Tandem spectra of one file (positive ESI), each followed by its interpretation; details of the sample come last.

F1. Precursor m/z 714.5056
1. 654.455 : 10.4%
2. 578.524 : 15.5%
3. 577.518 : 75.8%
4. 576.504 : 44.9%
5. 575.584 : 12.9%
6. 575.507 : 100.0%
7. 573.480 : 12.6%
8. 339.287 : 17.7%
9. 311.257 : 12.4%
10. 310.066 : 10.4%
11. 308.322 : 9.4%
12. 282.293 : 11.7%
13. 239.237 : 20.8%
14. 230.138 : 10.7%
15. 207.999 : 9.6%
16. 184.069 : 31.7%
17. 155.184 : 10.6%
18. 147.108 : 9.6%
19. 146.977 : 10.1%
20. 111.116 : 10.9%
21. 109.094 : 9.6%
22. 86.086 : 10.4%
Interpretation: Best ion formula, uncertain: C39H73NO8P+. Likely class: Glycerophospholipids. Confidence 0.74. tR 8.6 min.
Assigned peaks: 577.518: C37H69O4+ loss of C2H4NO4P; 339.287: C21H39O3+; 311.257: C19H35O3+; 239.237: C16H31O+; 230.138: C11H20NO4+; 207.999: C5H7NO6P+; 111.116: C8H15+

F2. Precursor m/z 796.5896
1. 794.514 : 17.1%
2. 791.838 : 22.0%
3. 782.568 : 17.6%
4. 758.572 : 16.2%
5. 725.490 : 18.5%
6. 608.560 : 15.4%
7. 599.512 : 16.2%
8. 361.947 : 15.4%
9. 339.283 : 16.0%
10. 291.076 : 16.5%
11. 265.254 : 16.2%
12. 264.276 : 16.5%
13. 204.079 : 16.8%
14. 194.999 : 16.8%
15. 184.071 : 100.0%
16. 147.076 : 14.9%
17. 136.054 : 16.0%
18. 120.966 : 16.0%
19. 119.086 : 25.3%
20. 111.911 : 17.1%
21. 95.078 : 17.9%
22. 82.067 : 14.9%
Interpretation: Best ion formula, uncertain: C45H83NO8P+. This scan alone may not settle the call. tR 8.2 min.

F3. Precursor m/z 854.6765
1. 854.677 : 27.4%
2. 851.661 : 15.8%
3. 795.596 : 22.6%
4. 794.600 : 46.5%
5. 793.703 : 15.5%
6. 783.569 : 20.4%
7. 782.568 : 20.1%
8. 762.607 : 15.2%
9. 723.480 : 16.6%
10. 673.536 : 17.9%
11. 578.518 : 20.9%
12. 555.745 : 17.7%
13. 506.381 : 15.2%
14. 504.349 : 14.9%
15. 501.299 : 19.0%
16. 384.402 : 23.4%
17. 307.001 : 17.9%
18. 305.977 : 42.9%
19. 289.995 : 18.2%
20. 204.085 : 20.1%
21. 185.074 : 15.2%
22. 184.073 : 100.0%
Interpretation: Best ion formula, uncertain: C49H94N2O7P+. The selected precursor is its M+1 isotope peak. tR 9.1 min.

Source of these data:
Acquired on: maXis
Sample: run type: blank
Study: 3D WinCF Tubes
Accession: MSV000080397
